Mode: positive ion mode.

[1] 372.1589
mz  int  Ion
372.159  13  C16H26N3O5S+ (precursor)
354.148  7  C16H24N3O4S+ (loss of H2O)
311.162  13
310.159  66  C15H24N3O2S+ (loss of CH2O3)
265.101  32  C13H17N2O2S+
234.058  10
233.059  10  C8H13N2O4S+
172.062  8
171.059  100  C7H11N2OS+
170.064  23  C8H12NOS+
153.037  19  C8H9OS+
142.032  32  C6H8NOS+
139.087  10  C7H11N2O+
138.092  64  C8H12NO+
125.006  55  C6H5OS+
124.076  10  C7H10NO+
110.097  31  C7H12N+
95.049  21  C6H7O+
Best ion formula, uncertain: C16H26N3O5S+. Retention time: 0.4 min.

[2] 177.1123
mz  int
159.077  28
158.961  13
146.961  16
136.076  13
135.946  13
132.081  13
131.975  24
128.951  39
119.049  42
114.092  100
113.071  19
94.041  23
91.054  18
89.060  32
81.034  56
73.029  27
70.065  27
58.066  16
Fragments with one fitting formula: 132.081 C9H10N+, 114.092 C6H12NO+, 89.060 C4H9O2+, 73.029 C3H5O2+, 70.065 C4H8N+, 58.066 C3H8N+. Often a marker: 89.060 (polyethylene glycol unit), 70.065 (proline immonium); isomers are possible. Retention time: 0.6 min.

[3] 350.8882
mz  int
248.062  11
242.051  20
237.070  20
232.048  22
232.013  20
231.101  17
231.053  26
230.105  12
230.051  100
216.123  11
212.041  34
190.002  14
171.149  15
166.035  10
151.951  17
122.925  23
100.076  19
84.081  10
Fragments with one fitting formula: 100.076 C5H10NO+, 84.081 C5H10N+. Retention time: 0.2 min.

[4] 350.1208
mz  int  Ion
350.121  100  C15H21NNaO7+ (precursor)
332.111  7  C15H19NNaO6+ (loss of H2O)
296.169  7
295.165  21
288.120  5  C14H19NNaO4+ (loss of CH2O3)
270.110  5  C14H17NNaO3+ (loss of CH4O4)
267.134  4
230.079  23  C11H13NNaO3+
201.061  8
188.069  12  C9H11NNaO2+
186.113  8  C9H16NO3+
166.087  9  C9H12NO2+
150.092  9  C9H12NO+
143.032  16  C4H8NaO4+
120.081  10  C8H10N+
86.097  4  C5H12N+
84.081  10  C5H10N+
72.081  6  C4H10N+
C15H21NNaO7+; most likely C15H21NO7 as [M+Na]+. No structure assigned. Likely class: Carboxylic acids and derivatives. This scan alone may not settle the call. Retention time: 0.5 min.

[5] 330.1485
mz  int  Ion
287.162  6
286.159  41  C13H24N3O2S+ (loss of CO2)
241.101  30  C11H17N2O2S+ (loss of C3H7NO2)
170.064  28  C8H12NOS+
153.037  8  C8H9OS+
147.059  100  C5H11N2OS+
138.092  23  C8H12NO+
130.050  7  C5H8NO3+
125.006  43  C6H5OS+
124.076  16  C7H10NO+
116.071  10  C5H10NO2+
115.087  22  C5H11N2O+
110.097  9  C7H12N+
95.049  7  C6H7O+
86.097  7  C5H12N+
72.081  12  C4H10N+
72.045  6  C3H6NO+
58.066  6  C3H8N+
Best ion formula, uncertain: C14H24N3O4S+. Retention time: 0.4 min.

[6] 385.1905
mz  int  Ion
368.164  22  C17H26N3O4S+ (loss of NH3)
325.177  12
324.174  65  C16H26N3O2S+ (loss of CH3NO2)
284.143  11  C13H22N3O2S+
279.116  27  C14H19N2O2S+
188.071  7  C11H10NO2+
185.075  49  C8H13N2OS+
156.048  8  C7H10NOS+
153.102  6  C8H13N2O+
153.037  15  C8H9OS+
145.043  22  C5H9N2OS+
139.095  8
138.092  100  C8H12NO+
125.071  6  C6H9N2O+
125.006  37  C6H5OS+
124.076  15  C7H10NO+
110.097  49  C7H12N+
95.049  17  C6H7O+
Best ion formula, uncertain: C17H29N4O4S+. Retention time: 0.4 min.

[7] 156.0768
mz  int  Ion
156.077  19  C6H10N3O2+ (precursor)
139.087  5
137.071  24
111.092  4
111.075  5
111.044  6
110.071  100  C5H8N3+ histidine immonium
96.064  5
95.060  22  C5H7N2+ (loss of CH3NO2)
[M+H]+ of C6H9N3O2, probably histidine, NC(Cc1c[nH]cn1)C(=O)O. Likely class: Carboxylic acids and derivatives. Retention time: 0.3 min.
Ranked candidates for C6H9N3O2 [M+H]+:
- histidine, NC(Cc1c[nH]cn1)C(=O)O 83%
- something else 17%

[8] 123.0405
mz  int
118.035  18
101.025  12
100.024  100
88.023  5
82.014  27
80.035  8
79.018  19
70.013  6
Reads as magnesium adduct ion (MgC4H7N2O+). Retention time: 0.2 min.

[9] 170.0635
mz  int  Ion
170.064  42  C8H12NOS+ (precursor)
152.071  30
130.050  35
126.055  11
125.071  13
125.024  15
125.006  39  C6H5OS+ (loss of C2H7N)
124.059  9
123.055  57
110.060  56  C6H8NO+ (loss of C2H4S)
95.049  100  C6H7O+ (loss of C2H5NS)
94.041  13  C6H6O+•
88.022  19  C3H6NS+ (loss of C5H6O)
84.045  17  C4H6NO+ (loss of C4H6S)
81.034  11  C5H5O+ (loss of C3H7NS)
72.081  15  C4H10N+ (loss of C4H2OS)
71.049  11  C4H7O+ (loss of C4H5NS)
70.065  10  C4H8N+ (loss of C4H4OS)
Best ion formula, uncertain: C8H12NOS+. May be an in-source fragment. Retention time: 0.3 min.

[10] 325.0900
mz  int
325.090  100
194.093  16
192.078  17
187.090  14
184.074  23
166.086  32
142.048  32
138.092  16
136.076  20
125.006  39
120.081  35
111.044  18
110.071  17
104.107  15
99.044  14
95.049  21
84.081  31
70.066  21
Fragments with one fitting formula: 138.092 C8H12NO+, 136.076 C8H10NO+, 120.081 C8H10N+, 111.044 C6H7O2+, 110.071 C5H8N3+, 104.107 C5H14NO+, 99.044 C5H7O2+, 95.049 C6H7O+, 84.081 C5H10N+, 70.066 C4H8N+. Often a marker: 136.076 (tyrosine immonium), 120.081 (phenylalanine immonium), 110.071 (histidine immonium); isomers are possible. Retention time: 0.5 min.

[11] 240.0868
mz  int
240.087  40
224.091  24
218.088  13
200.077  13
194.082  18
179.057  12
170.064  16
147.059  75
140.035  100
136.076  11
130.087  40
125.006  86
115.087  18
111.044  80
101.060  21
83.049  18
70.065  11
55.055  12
C11H14NO5+; most likely C11H13NO5 as [M+H]+. No structure assigned. Retention time: 0.4 min.

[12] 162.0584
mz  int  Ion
162.058  71  C6H12NO2S+ (precursor)
145.032  10  C6H9O2S+ (loss of NH3)
120.012  46  C3H6NO2S+ (loss of C3H6)
117.056  6
116.053  100  C5H10NS+ (loss of CH2O2)
85.029  4  C4H5O2+ (loss of C2H7NS)
74.006  10  C2H4NS+ (loss of C4H8O2)
73.011  5  C3H5S+ (loss of C3H7NO2)
70.065  8  C4H8N+ (loss of C2H4O2S)
[M+H]+ of C6H11NO2S; best candidate, uncertain: S-allyl-L-cysteine, C=CCSCC(N)C(=O)O. Likely class: Carboxylic acids and derivatives. Retention time: 0.3 min.
Ranked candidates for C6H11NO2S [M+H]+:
- S-allyl-L-cysteine, C=CCSCC(N)C(=O)O 58%
- 6-methylthiomorpholine-3-carboxylic acid, CC1CNC(C(=O)O)CS1 5%
- 5-methylthiomorpholine-3-carboxylic acid, CC1CSCC(C(=O)O)N1 3%
- something else 34%

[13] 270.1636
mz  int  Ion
270.164  28  C13H24N3OS+ (precursor)
225.106  21  C11H17N2OS+ (loss of C2H7N)
170.064  8  C8H12NOS+
153.037  5  C8H9OS+
138.092  17  C8H12NO+
132.067  5
131.064  100  C5H11N2S+
125.006  25  C6H5OS+
124.076  6  C7H10NO+
110.097  9  C7H12N+
99.092  23  C5H11N2+
56.050  37  C3H6N+
[M+H]+ of C13H23N3OS; best candidate, uncertain: C=C(NC)NCCSCc1ccc(CN(C)C)o1. Likely class: Organonitrogen compounds. Retention time: 0.4 min.
Ranked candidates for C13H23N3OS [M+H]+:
- C=C(NC)NCCSCc1ccc(CN(C)C)o1 53%
- something else 47%

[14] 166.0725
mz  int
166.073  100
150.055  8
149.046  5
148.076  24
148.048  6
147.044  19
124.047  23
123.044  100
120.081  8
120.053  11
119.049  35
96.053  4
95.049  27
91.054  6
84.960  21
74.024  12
Best ion formula, uncertain: C6H8N5O+. Retention time: 0.3 min.

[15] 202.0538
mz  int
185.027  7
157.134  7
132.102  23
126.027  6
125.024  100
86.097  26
Ranked ion formulas (unconfirmed): C8H12NO3S+ 0.62. If right, neutral C8H11NO3S, [M+H]+. Assuming C8H12NO3S+: assigned ions: 185.027 C8H9O3S+, 125.024 C6H5O3+, 86.097 C5H12N+. Retention time: 0.5 min.

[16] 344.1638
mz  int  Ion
301.178  12
300.174  67  C14H26N3O2S+ (loss of CO2)
255.116  36  C12H19N2O2S+ (loss of C3H7NO2)
213.160  13  C11H21N2O2+
201.124  11  C9H17N2O3+
185.165  27  C10H21N2O+
170.063  34  C8H12NOS+
161.074  100  C6H13N2OS+
153.037  9  C8H9OS+
138.092  37  C8H12NO+
129.102  17  C6H13N2O+
125.006  56  C6H5OS+
124.076  12  C7H10NO+
116.071  31  C5H10NO2+
110.097  14  C7H12N+
95.049  14  C6H7O+
86.097  35  C5H12N+
72.081  34  C4H10N+
Best ion formula, uncertain: C15H26N3O4S+. Retention time: 0.6 min.

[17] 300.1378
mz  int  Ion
256.148  13  C12H22N3OS+ (loss of CO2)
211.090  18  C10H15N2OS+ (loss of C3H7NO2)
170.064  25  C8H12NOS+
161.074  6  C6H13N2OS+
153.037  17  C8H9OS+
138.092  11  C8H12NO+
129.048  8  C5H9N2S+
125.079  4
125.006  30  C6H5OS+
124.076  55  C7H10NO+
117.048  100  C4H9N2S+
110.097  5  C7H12N+
110.060  6  C6H8NO+
95.049  11  C6H7O+
88.022  38  C3H6NS+
85.076  59  C4H9N2+
C13H22N3O3S+; most likely C13H21N3O3S as [M+H]+. No structure assigned. Retention time: 0.4 min.

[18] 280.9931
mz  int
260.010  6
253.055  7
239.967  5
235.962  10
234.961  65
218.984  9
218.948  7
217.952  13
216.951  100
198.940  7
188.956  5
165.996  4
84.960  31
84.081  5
Reads as inorganic or metal-containing ion. Retention time: 0.2 min.

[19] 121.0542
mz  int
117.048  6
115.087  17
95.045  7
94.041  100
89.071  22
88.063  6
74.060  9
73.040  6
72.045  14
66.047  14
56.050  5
Fragments with one fitting formula: 74.060 C3H8NO+. Retention time: 0.4 min.

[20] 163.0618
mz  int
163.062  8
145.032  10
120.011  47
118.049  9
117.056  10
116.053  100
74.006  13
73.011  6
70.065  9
[M+H]+ of C6H11NO2S; best candidate, uncertain: S-allyl-L-cysteine, C=CCSCC(N)C(=O)O. Likely class: Carboxylic acids and derivatives. The selected precursor is its M+1 isotope peak. Retention time: 0.3 min.

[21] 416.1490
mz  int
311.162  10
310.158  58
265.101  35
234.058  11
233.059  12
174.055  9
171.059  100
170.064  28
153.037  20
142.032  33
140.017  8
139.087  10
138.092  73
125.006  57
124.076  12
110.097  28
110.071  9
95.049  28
Ranked ion formulas (unconfirmed): C17H26N3O7S+ 0.65. If right, neutral C17H25N3O7S, [M+H]+. Assuming C17H26N3O7S+: main product ions: 310.158 C15H24N3O2S+, 265.101 C13H17N2O2S+, 234.058 C12H12NO2S+, 233.059 C8H13N2O4S+, 174.055 C10H8NO2+, 171.059 C7H11N2OS+, 170.064 C8H12NOS+, 153.037 C8H9OS+, 142.032 C6H8NOS+, 140.017 C6H6NOS+, 139.087 C7H11N2O+, 138.092 C8H12NO+, 125.006 C6H5OS+, 124.076 C7H10NO+, 110.097 C7H12N+, 110.071 C5H8N3+, 95.049 C6H7O+. Retention time: 0.5 min.

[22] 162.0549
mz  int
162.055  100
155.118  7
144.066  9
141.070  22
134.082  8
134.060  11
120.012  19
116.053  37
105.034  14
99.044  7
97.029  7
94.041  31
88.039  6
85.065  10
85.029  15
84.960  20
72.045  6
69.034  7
Best ion formula, uncertain: C9H8NO2+. Retention time: 0.6 min.

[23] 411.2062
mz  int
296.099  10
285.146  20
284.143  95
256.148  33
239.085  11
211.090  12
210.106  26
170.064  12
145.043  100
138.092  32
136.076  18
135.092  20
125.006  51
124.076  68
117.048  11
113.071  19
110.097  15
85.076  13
Fragments with one fitting formula: 138.092 C8H12NO+, 136.076 C8H10NO+, 135.092 C8H11N2+, 124.076 C7H10NO+, 113.071 C5H9N2O+, 110.097 C7H12N+, 85.076 C4H9N2+. Often a marker: 136.076 (tyrosine immonium); isomers are possible. Ranked ion formulas (unconfirmed): C19H31N4O4S+ 0.44. Retention time: 0.5 min.

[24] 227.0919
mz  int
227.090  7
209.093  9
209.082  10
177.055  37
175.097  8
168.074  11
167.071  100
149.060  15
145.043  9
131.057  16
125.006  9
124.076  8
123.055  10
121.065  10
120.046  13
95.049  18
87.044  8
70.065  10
Neutral losses: C2H4O2 to 167.071, C5H8O4 to 95.049. Fragments with one fitting formula: 124.076 C7H10NO+, 123.055 C6H7N2O+, 121.065 C8H9O+, 95.049 C6H7O+, 87.044 C4H7O2+, 70.065 C4H8N+. Retention time: 0.5 min.

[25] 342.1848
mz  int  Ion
325.177  15
324.174  77  C16H26N3O2S+ (loss of H2O)
297.127  15  C14H21N2O3S+ (loss of C2H7N)
279.116  42  C14H19N2O2S+ (loss of C2H9NO)
203.085  53  C8H15N2O2S+
185.075  49  C8H13N2OS+
170.064  11  C8H12NOS+
168.048  11  C8H10NOS+
156.048  12  C7H10NOS+
153.037  16  C8H9OS+
145.043  13  C5H9N2OS+
138.092  100  C8H12NO+
125.006  90  C6H5OS+
110.097  37  C7H12N+
110.060  11  C6H8NO+
95.049  24  C6H7O+
87.044  13  C4H7O2+
70.065  11  C4H8N+
Best ion formula, uncertain: C16H28N3O3S+. Retention time: 0.4 min.

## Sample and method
Species: Homo sapiens
MS platform: Q Exactive
Study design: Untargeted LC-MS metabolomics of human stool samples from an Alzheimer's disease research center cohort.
Material: stool
Title: U19 Stanford ADRC Samples
Tags: metabolomics, stool samples
MassIVE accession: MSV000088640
